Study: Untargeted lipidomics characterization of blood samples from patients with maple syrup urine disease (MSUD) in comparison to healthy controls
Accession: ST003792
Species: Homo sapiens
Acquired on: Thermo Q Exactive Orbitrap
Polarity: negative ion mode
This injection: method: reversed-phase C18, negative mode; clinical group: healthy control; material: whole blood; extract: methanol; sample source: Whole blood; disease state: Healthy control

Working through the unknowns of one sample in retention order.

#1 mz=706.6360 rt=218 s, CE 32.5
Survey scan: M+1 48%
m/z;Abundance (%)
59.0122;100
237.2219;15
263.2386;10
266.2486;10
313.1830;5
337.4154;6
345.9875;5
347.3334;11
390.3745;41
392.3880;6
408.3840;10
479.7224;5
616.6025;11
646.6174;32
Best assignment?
Ion formula C44H84NO5-; adduct and structure open.

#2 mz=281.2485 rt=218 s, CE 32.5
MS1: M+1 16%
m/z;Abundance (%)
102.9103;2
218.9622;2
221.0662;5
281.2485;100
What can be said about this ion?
Tentative composition C18H33O2-. May be an in-source fragment.

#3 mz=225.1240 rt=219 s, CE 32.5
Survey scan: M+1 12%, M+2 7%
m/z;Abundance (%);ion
77.9742;4;
87.0072;7;
182.1184;31;C10H16NO2- (HNCO lost)
225.1243;100;C11H17N2O3- precursor
Identity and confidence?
Ion C11H17N2O3-, likely [M-H]- of C11H18N2O3; structure open. A better scan would help confirm this.
Structure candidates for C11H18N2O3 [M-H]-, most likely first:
pentobarbital, CCCC(C)C1(CC)C(=O)NC(=O)NC1=O: 20%
not listed: 80%

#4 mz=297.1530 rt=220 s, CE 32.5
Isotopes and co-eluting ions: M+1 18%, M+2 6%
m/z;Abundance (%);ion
138.8454;1;
183.0111;10;C8H7O3S-
184.0190;2;C8H8O3S-•
297.1530;100;C16H25O3S- precursor
What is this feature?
Ion C16H25O3S-, likely [M-H]- of C16H26O3S; structure open. Class: Benzene and substituted derivatives. A better scan would help confirm this.
Structure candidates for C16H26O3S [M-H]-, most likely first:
4-decan-3-ylbenzenesulfonic acid, CCCCCCCC(CC)c1ccc(S(=O)(=O)O)cc1: 17%
4-decan-2-ylbenzenesulfonic acid, CCCCCCCCC(C)c1ccc(S(=O)(=O)O)cc1: 6%
4-decylbenzenesulfonic acid, CCCCCCCCCCc1ccc(S(=O)(=O)O)cc1: 4%
4-decan-5-ylbenzenesulfonic acid, CCCCCC(CCCC)c1ccc(S(=O)(=O)O)cc1: 4%
C10-LAS, CCCCCCC(CCC)c1ccc(S(=O)(=O)O)cc1: 3%
not listed: 66%

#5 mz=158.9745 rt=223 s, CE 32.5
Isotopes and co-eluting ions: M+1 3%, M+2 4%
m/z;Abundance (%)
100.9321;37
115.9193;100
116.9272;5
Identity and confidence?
Reads as inorganic or metal-containing ion.

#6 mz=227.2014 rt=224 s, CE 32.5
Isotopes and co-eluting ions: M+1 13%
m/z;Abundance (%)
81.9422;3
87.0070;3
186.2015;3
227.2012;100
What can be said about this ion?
Tentative composition C14H27O2-.

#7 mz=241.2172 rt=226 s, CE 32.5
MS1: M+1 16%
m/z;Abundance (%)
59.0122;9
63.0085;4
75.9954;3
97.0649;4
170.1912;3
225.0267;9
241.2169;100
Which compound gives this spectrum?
Ion formula C15H29O2-; adduct and structure open. A better scan would help confirm this.

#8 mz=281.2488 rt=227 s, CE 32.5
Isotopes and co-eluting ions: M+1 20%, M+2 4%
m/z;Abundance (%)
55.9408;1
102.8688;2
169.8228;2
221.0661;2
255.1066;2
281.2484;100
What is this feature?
Tentative composition C18H33O2-.

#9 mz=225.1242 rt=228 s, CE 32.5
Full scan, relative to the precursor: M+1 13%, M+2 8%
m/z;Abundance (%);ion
87.0069;10;
182.1179;32;C10H16NO2- (HNCO lost)
225.1242;100;C11H17N2O3- precursor
Identity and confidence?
Ion C11H17N2O3-, likely [M-H]- of C11H18N2O3; structure open. Class: Diazines. A better scan would help confirm this.
Structure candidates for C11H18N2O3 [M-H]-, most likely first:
pentobarbital, CCCC(C)C1(CC)C(=O)NC(=O)NC1=O: 24%
Amobarbital, CCC1(CCC(C)C)C(=O)N=C(O)NC1=O: 18%
5-ethyl-5-pentan-3-yl-1,3-diazinane-2,4,6-trione, CCC(CC)C1(CC)C(=O)NC(=O)NC1=O: 5%
5-ethyl-5-pentyl-1,3-diazinane-2,4,6-trione, CCCCCC1(CC)C(=O)NC(=O)NC1=O: 5%
5-butyl-5-propyl-1,3-diazinane-2,4,6-trione, CCCCC1(CCC)C(=O)NC(=O)NC1=O: 3%
not listed: 45%

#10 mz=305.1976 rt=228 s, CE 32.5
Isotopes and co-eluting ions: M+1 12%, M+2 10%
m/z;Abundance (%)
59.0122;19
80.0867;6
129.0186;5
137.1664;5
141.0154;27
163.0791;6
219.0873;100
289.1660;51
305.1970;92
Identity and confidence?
Candidate ion formulas, none certain: C15H29O6- (48% of fragment height).

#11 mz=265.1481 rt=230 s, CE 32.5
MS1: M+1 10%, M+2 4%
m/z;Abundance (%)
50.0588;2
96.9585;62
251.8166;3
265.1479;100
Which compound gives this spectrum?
Tentative composition C12H25O4S-.

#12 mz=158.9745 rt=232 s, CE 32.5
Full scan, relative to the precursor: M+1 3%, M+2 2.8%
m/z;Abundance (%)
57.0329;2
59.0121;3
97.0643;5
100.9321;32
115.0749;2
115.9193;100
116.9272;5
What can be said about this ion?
Reads as inorganic or metal-containing ion.

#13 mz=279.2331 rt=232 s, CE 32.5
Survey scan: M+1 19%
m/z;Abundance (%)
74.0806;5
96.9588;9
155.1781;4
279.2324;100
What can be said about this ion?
Tentative composition C18H31O2-.

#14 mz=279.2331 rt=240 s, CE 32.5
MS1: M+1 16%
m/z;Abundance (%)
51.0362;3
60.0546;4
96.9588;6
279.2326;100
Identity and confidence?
Tentative composition C18H31O2-.

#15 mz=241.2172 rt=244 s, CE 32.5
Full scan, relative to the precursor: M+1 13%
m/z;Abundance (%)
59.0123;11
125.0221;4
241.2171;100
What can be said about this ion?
Tentative composition C15H29O2-. A better scan would help confirm this.
